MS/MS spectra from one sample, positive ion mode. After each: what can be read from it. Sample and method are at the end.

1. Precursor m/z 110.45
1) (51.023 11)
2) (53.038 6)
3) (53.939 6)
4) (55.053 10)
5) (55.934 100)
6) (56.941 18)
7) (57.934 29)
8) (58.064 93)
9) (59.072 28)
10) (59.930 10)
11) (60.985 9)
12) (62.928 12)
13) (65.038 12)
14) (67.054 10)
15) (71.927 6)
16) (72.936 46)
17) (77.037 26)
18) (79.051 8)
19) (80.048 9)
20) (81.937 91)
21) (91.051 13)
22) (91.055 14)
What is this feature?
Formula: undetermined. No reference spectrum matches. Elutes at 14.5 min.

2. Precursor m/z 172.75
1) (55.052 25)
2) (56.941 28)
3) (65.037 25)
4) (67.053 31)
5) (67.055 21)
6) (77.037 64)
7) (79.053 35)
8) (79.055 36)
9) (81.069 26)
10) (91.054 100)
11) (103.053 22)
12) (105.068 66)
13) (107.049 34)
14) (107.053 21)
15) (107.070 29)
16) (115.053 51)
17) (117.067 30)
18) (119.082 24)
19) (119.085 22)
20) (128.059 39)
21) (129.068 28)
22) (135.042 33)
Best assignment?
Formula: undetermined. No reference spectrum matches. Elutes at 14.5 min.

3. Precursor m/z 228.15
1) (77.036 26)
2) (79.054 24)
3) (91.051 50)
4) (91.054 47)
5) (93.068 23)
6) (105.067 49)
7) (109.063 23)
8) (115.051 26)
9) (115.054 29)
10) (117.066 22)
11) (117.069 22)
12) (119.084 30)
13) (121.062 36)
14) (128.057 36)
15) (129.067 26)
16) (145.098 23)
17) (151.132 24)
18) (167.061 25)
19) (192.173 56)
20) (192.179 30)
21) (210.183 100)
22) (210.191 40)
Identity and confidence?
Small ions: 115.054 C9H7+, 79.054 C6H7+. Formula: undetermined. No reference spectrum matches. Elutes at 14.5 min.

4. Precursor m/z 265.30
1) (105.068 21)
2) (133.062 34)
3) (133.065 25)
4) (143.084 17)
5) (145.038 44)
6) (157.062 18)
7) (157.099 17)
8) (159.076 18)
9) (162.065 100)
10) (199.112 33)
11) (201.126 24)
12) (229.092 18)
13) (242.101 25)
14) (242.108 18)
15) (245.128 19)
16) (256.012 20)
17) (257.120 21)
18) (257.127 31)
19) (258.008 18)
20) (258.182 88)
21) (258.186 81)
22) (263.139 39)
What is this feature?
Formula: undetermined. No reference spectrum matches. Elutes at 14.5 min.

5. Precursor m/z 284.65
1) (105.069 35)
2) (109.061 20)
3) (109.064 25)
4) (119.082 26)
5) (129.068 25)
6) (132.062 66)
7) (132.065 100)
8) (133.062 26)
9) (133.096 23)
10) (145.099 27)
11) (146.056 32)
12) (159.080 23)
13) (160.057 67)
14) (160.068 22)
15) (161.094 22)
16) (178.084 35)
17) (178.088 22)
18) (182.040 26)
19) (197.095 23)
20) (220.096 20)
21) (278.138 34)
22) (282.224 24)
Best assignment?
Formula: undetermined. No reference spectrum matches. Elutes at 14.5 min.

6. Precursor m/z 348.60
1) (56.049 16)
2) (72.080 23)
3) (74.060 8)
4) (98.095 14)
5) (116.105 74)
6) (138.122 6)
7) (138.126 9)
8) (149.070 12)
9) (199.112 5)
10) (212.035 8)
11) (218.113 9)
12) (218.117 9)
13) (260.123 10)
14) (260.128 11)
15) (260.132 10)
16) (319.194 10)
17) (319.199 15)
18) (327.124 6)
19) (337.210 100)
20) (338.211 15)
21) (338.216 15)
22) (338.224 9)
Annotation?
Small ions: 74.060 C3H8NO+, 56.049 C3H6N+. Formula: undetermined. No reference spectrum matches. Elutes at 14.5 min.

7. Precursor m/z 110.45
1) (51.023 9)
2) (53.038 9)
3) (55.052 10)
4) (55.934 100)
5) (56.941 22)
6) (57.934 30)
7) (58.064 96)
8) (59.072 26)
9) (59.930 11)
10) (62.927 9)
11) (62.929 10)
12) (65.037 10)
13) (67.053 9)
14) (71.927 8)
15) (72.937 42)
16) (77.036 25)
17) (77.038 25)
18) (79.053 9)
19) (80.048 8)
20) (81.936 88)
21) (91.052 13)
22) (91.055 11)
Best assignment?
Formula: undetermined. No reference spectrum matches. Elutes at 14.5 min.

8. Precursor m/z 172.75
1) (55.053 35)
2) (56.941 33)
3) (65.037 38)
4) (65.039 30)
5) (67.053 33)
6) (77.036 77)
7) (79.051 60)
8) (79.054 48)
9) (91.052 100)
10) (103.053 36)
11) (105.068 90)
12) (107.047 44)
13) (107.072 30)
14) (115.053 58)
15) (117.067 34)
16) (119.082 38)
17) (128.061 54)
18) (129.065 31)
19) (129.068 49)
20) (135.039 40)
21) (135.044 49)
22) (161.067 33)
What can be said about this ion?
Formula: undetermined. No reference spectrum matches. Elutes at 14.5 min.

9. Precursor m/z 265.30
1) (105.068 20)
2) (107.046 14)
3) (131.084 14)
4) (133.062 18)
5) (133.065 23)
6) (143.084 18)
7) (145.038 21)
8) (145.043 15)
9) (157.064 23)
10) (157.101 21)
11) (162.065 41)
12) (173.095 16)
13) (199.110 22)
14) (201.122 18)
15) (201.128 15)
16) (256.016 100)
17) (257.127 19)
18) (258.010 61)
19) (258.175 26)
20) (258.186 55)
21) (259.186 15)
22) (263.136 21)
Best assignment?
Formula: undetermined. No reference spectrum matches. Elutes at 14.5 min.

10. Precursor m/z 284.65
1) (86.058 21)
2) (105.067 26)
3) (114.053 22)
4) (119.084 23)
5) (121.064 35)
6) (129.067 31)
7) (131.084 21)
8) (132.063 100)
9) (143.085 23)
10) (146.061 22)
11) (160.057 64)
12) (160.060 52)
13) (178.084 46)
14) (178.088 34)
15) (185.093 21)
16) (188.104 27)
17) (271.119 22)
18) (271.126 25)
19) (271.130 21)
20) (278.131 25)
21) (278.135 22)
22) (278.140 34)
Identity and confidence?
Formula: undetermined. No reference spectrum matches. Elutes at 14.5 min.

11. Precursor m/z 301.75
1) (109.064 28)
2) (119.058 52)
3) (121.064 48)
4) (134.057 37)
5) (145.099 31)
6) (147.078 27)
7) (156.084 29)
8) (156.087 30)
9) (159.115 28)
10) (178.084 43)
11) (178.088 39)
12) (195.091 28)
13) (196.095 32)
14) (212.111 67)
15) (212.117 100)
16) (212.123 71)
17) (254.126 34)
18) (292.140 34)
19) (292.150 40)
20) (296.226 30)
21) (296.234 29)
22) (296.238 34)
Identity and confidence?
Formula: undetermined. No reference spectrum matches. Elutes at 14.5 min.

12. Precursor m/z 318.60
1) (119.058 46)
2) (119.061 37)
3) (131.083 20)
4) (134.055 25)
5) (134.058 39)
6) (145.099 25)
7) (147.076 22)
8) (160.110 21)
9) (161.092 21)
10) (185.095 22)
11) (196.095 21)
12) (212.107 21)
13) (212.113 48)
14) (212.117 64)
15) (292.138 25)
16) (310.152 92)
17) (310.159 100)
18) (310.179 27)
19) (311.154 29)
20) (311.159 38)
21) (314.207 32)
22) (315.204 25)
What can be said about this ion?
Formula: undetermined. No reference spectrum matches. Elutes at 14.5 min.

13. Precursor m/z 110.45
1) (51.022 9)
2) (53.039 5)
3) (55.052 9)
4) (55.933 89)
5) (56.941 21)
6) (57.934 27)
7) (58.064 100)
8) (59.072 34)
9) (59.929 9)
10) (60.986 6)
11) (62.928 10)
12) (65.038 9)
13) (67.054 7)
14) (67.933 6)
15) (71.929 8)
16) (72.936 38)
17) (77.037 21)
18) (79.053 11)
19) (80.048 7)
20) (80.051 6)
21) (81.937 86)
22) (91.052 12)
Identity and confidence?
Formula: undetermined. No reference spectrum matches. Elutes at 14.5 min.

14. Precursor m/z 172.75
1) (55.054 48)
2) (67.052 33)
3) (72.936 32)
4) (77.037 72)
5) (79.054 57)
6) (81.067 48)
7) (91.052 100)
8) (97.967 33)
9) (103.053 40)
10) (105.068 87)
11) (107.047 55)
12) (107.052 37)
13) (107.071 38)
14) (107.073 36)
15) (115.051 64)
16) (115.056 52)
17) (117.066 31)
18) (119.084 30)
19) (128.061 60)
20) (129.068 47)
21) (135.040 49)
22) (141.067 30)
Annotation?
Formula: undetermined. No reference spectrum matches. Elutes at 14.5 min.

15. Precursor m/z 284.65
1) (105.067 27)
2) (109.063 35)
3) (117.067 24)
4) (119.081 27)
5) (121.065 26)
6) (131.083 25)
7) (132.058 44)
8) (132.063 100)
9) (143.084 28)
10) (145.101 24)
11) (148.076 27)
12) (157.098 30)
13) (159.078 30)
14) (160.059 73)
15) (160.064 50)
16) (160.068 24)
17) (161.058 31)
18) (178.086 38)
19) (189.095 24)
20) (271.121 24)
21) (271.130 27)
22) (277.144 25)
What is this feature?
Formula: undetermined. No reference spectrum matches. Elutes at 14.6 min.

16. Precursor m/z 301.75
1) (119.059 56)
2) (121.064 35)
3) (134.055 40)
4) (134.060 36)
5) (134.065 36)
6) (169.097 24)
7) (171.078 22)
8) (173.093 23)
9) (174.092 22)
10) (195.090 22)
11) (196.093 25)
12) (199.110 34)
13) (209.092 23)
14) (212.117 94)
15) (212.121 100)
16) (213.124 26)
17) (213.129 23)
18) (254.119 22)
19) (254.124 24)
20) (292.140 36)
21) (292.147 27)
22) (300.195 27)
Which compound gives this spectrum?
Formula: undetermined. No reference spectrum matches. Elutes at 14.6 min.

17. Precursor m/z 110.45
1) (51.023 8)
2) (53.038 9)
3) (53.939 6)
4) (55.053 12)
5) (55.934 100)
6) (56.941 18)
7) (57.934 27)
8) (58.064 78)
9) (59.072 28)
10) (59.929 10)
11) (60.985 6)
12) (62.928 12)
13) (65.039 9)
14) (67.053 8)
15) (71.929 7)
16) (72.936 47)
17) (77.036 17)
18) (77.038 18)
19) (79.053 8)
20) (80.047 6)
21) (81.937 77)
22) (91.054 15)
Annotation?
Formula: undetermined. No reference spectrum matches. Elutes at 14.6 min.

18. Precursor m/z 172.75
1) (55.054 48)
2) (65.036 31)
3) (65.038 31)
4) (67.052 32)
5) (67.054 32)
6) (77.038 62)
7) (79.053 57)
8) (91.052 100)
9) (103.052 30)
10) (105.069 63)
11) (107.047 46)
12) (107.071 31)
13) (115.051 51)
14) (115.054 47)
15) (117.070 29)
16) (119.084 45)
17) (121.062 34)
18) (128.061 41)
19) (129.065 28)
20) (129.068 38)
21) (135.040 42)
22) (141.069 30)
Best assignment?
Formula: undetermined. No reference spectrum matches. Elutes at 14.6 min.

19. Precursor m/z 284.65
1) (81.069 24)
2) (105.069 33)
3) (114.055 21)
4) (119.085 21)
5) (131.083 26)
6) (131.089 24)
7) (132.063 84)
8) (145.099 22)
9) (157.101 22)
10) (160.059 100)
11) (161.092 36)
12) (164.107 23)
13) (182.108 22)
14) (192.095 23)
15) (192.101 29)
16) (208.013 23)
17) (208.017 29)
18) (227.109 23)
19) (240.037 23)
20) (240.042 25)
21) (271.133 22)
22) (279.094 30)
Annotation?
Formula: undetermined. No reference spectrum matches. Elutes at 14.6 min.

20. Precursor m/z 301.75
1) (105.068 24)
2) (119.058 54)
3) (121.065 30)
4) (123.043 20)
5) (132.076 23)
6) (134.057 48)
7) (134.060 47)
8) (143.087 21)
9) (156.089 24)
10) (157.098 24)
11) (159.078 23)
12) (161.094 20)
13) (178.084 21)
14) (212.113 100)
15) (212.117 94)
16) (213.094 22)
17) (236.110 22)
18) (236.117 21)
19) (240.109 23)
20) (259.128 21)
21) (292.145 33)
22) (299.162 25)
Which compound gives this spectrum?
Formula: undetermined. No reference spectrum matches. Elutes at 14.6 min.

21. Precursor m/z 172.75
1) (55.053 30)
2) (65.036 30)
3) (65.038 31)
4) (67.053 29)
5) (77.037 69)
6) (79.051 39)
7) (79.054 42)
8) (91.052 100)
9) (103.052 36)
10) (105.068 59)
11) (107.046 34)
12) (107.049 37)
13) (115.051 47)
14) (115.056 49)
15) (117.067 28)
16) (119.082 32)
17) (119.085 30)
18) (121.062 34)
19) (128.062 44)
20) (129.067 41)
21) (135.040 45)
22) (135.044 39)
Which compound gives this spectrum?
Formula: undetermined. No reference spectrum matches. Elutes at 14.6 min.

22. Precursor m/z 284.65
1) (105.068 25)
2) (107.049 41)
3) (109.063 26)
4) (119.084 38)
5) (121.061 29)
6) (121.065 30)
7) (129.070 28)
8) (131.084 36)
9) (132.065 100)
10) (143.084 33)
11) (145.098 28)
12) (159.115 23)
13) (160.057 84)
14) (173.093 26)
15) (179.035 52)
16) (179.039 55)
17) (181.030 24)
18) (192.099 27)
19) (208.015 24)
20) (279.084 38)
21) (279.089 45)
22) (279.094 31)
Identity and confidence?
Formula: undetermined. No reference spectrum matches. Elutes at 14.6 min.

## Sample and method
Species named by the depositors: Water
Preparation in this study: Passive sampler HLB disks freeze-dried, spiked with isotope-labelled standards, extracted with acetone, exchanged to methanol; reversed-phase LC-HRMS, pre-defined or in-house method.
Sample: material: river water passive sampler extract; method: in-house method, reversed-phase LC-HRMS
